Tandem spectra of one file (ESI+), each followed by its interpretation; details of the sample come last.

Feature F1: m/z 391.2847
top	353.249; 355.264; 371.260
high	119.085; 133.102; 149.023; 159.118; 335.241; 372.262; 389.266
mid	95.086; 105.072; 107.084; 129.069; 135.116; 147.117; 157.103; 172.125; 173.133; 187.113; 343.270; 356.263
Ion formula C24H39O4+; adduct and structure open. Eluted at 195 s.

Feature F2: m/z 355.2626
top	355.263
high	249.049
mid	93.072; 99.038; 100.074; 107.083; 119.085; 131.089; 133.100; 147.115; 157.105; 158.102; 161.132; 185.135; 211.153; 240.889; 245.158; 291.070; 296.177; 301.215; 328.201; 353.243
Best ion formula, uncertain: C24H35O2+. Eluted at 196 s.

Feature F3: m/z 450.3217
top	414.301 [C26H40NO3+ (loss of 2 H2O)]
high	415.304
mid	76.038 [C2H6NO2+]; 81.068; 93.066; 119.086 [C9H11+]; 121.104; 145.102 [C11H13+]; 147.117 [C11H15+]; 148.123; 149.133 [C11H17+]; 161.133 [C12H17+]; 211.153; 215.179 [C16H23+]; 321.255 [C24H33+ (loss of C2H11NO5)]; 339.273; 412.290; 413.302; 430.293; 432.313; 433.324
low	448.270
Likely glycodeoxycholic acid, CC(CCC(=O)NCC(=O)O)C1CCC2C3CCC4CC(O)CCC4(C)C3CC(O)C12C or a close isomer (C26H43NO5, [M+H]+). Likely class: Steroids and steroid derivatives. This scan alone may not settle the call. (p = 0.82). Eluted at 198 s.
Candidates for C26H43NO5 [M+H]+, with the chance of each: 0.32 glycodeoxycholic acid, CC(CCC(=O)NCC(=O)O)C1CCC2C3CCC4CC(O)CCC4(C)C3CC(O)C12C; 0.04 Glycohyodeoxycholic acid, CC(CCC(=O)NCC(=O)O)C1CCC2C3CC(O)C4CC(O)CCC4(C)C3CCC12C; 0.64 not listed

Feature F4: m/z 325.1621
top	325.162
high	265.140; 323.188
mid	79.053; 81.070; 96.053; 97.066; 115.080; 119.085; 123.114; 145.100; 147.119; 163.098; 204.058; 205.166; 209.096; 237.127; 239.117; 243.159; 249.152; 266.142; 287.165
Best ion formula, uncertain: C15H26NaO6+. Eluted at 199 s.

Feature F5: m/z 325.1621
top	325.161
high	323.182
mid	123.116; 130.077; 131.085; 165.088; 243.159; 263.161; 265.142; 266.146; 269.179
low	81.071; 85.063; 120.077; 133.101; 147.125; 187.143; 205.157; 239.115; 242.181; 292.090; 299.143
Best ion formula, uncertain: C15H26NaO6+. This scan alone may not settle the call. Eluted at 199 s.

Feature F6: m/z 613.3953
top	383.330 [C27H43O+]
high	141.018 [C6H5O4+]; 365.318; 384.338 [C27H44O+•]
mid	107.086 [C8H11+]; 131.085 [C10H11+]; 133.100 [C10H13+]; 135.115; 145.098; 147.117 [C11H15+]; 159.028 [C6H7O5+]; 161.130; 189.165; 211.154; 213.164; 215.178; 255.211 [C19H27+]; 366.328; 401.341 [C27H45O2+]; 559.359 [C33H51O7+ (loss of 3 H2O)]; 577.381; 611.270
Likely formula C33H56O10 ([M+H]+, ion C33H57O10+). Likely class: Steroids and steroid derivatives. (p = 0.89). Eluted at 199 s.

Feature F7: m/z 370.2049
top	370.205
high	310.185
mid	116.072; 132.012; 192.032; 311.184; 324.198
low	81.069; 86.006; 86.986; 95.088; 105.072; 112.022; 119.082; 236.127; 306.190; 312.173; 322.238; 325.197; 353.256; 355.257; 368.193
Best ion formula, uncertain: C19H32NO4S+. This scan alone may not settle the call. Eluted at 200 s.

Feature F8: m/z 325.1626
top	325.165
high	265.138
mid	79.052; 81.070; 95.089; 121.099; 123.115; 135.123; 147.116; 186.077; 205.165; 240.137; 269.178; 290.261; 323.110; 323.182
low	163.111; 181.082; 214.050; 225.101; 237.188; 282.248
Losses from the precursor: C6H10O5 to 163.111. Low-mass fragments fit 147.116 C11H15+, 81.070 C6H9+. Eluted at 200 s.

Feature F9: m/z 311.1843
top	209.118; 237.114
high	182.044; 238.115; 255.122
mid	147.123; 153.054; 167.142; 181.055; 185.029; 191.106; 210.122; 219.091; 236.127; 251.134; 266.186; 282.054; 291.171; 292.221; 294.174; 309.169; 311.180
Best ion formula, uncertain: C17H27O5+. This scan alone may not settle the call. Eluted at 200 s.

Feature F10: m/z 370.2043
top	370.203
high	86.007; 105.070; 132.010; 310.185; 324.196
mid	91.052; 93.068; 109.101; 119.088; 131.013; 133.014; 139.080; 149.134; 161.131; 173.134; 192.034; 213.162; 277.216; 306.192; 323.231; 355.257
Best ion formula, uncertain: C19H32NO4S+. This scan alone may not settle the call. Eluted at 202 s.

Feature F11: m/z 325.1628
top	325.163 [precursor]
high	123.116 [C9H15+]; 265.141 [C13H22NaO4+ (loss of C2H4O2)]; 323.183
mid	81.069 [C6H9+]; 263.162 [C14H24NaO3+ (loss of CH2O3)]
low	79.054 [C6H7+]; 91.056; 95.049 [C6H7O+]; 109.098; 121.100; 124.119; 147.121; 161.135; 163.146; 183.139; 205.119 [C11H18NaO2+ (loss of C4H8O4)]; 205.160; 243.162; 264.171; 266.146; 282.127
Likely formula C15H26O6 ([M+Na]+, ion C15H26NaO6+). (p = 0.96). Eluted at 203 s.
Candidates for C15H26O6 [M+Na]+, with the chance of each: 0.08 2,2-bis(acetyloxymethyl)heptyl acetate, CCCCCC(COC(C)=O)(COC(C)=O)COC(C)=O; 0.08 (3,6-diacetyloxy-2,4-dimethylheptyl) acetate, CC(=O)OCC(C)C(OC(C)=O)C(C)CC(C)OC(C)=O; 0.84 not listed

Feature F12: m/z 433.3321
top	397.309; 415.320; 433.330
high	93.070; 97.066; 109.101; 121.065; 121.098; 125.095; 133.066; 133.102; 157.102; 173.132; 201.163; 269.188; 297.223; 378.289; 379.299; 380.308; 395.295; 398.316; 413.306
Ion formula C27H45O4+; adduct and structure open. Eluted at 203 s.

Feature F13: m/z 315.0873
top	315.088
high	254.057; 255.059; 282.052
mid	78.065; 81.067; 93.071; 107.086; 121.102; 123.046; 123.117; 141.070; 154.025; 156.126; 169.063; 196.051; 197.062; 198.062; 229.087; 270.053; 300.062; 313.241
Losses from the precursor: C3H2O3 to 229.087. Low-mass fragments fit 141.070 C11H9+. Eluted at 203 s.

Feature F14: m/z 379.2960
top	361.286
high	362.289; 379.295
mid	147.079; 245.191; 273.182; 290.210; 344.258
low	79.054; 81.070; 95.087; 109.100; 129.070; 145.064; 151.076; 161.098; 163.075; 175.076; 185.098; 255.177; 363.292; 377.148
Best ion formula, uncertain: C22H39N2O3+. This scan alone may not settle the call. Eluted at 204 s.

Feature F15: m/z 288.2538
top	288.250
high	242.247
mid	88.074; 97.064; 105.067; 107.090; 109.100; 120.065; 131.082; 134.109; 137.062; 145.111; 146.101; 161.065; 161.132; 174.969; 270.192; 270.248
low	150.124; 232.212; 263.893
Candidate ion formulas, none certain: C16H34NO3+ (score 0.56, explains 31%). Top candidate: [M+H]+ of C16H33NO3. Under C16H34NO3+: peaks explained: 242.247 C15H32NO+, 120.065 C4H10NO3+, 109.100 C8H13+, 97.064 C6H9O+. Eluted at 204 s.

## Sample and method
Source: Homo sapiens
Instrument: maXis
Preparation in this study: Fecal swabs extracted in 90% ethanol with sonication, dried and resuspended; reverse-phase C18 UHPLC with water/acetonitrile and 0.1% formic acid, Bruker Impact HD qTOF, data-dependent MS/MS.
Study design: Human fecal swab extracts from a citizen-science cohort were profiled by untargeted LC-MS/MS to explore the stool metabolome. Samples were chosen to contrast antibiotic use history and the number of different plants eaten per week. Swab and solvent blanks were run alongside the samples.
Material: feces (swab extract)
Extract: 90% ethanol
Dataset: AMG 500 09202016
MassIVE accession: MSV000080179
